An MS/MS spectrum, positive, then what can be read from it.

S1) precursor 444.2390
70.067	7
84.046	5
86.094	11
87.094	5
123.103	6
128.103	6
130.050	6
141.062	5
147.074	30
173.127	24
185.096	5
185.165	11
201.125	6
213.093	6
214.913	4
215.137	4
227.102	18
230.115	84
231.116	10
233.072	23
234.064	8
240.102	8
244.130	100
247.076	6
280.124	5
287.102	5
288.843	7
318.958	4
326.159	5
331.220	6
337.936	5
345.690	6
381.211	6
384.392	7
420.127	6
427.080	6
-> Best ion formula, uncertain: C25H34NO6+. This spectrum alone may not be enough to confirm it. RT 1.7 min.
Peaks:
326.159 C16H24NO6+ (loss of C9H10)
240.102 C15H14NO2+
213.093 C14H13O2+
185.096 C13H13O+

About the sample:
Organism: Pseudomonas aeruginosa
Instrument: microTOF LC
Run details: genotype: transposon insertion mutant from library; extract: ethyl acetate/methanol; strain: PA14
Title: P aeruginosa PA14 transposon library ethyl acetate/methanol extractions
